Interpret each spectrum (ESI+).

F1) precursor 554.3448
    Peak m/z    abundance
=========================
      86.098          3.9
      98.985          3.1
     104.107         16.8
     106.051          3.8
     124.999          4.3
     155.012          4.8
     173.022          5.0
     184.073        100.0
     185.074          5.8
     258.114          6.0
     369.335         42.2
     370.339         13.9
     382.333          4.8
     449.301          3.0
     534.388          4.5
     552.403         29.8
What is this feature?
Tentatively the lipid LPS 20:0 (C26H52NO9P, [M+H]+). Estimated probability 0.52. Retention 461 s.
Peak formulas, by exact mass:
382.333: C23H44NO3+
258.114: C15H16NO3+
184.073: C5H15NO4P+
173.022: C3H10O6P+
155.012: C3H8O5P+
124.999: C2H6O4P+
104.107: C5H14NO+

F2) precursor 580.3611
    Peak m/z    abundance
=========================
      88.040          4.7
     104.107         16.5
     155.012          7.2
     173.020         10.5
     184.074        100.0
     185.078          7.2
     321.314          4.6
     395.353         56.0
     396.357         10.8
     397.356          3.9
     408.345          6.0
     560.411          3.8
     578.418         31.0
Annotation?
Tentatively the lipid LPS 22:1 (C28H54NO9P, [M+H]+). Estimated probability 0.53. Retention 467 s.
Peak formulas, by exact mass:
395.353: C25H47O3+
321.314: C22H41O+
184.074: C5H15NO4P+
104.107: C5H14NO+
88.040: C3H6NO2+

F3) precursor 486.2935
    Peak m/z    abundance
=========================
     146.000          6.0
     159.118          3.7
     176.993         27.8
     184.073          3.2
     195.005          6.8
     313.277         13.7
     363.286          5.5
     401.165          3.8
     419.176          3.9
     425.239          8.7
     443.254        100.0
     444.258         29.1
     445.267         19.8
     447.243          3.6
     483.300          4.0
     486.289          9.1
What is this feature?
Probably LPE O-18:2, C23H46NO6P, as [M+Na]+. Estimated probability 0.87. Retention 402 s.
Peak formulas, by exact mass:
443.254: C21H41NaO6P+
363.286: C21H40NaO3+
313.277: C22H35N+•
176.993: C3H7NaO5P+
146.000: C4H5NO3P+

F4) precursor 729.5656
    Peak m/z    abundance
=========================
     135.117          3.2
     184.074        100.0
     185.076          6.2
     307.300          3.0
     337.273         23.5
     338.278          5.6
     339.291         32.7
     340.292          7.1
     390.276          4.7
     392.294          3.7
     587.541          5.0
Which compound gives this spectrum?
Best ion formula, uncertain: C41H79NO7P+. Class: Glycerophospholipids. The selected precursor is its M+1 isotope peak. Estimated probability 0.88. Retention 526 s.

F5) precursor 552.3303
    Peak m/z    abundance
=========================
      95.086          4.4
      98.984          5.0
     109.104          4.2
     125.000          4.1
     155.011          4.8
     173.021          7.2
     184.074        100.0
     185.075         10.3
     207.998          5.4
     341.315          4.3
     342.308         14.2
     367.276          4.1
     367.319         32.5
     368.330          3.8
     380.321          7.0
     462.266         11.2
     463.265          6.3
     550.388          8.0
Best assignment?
Tentatively the lipid LPS 20:1 (C26H50NO9P, [M+H]+). Estimated probability 0.62. Retention 426 s.
Peak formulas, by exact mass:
184.074: C5H15NO4P+
173.021: C3H10O6P+
155.011: C3H8O5P+
125.000: C2H6O4P+
98.984: H4O4P+
95.086: C7H11+

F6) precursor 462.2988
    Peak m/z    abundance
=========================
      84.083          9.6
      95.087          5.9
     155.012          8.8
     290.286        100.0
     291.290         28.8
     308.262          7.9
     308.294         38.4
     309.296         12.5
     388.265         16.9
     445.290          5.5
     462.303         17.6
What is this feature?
Probably LPE O-18:3, C23H44NO6P, as [M+H]+. A better scan would help confirm this. Estimated probability 0.81. Retention 381 s.
Peak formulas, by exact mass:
462.303: precursor
308.294: C20H38NO+
290.286: C20H36N+
95.087: C7H11+

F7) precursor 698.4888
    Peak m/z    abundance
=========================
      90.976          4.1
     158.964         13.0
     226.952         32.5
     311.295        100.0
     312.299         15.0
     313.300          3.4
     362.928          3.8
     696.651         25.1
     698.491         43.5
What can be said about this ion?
Candidate ion formulas, none certain: C35H74NO8P2+ (score 0.16, explains 57%). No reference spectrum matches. Retention 622 s.

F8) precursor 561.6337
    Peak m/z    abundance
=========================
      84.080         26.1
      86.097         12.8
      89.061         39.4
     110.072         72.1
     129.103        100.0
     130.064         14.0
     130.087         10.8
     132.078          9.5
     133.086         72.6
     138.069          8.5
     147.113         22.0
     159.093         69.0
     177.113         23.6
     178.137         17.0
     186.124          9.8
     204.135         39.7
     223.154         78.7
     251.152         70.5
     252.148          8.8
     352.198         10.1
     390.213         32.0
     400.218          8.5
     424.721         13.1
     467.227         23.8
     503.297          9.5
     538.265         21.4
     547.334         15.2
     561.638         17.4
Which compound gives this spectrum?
Fragments with one fitting formula: 159.093 C10H11N2+, 147.113 C6H15N2O2+, 130.087 C6H12NO2+, 129.103 C6H13N2O+, 110.072 C5H8N3+, 89.061 C4H9O2+, 86.097 C5H12N+, 84.080 C5H10N+. Often a marker: 159.093 (tryptophan immonium), 110.072 (histidine immonium), 89.061 (polyethylene glycol unit); isomers are possible. No confident formula. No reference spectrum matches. Retention 197 s.

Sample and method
Organism or sample type: Mus musculus
Mass spectrometer: impact
Preparation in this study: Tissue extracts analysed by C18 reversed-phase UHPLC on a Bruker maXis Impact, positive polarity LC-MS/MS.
Treatment: Candida colonization
Method: C18 RP-UHPLC positive maXis Impact
Material: cervix
Tags: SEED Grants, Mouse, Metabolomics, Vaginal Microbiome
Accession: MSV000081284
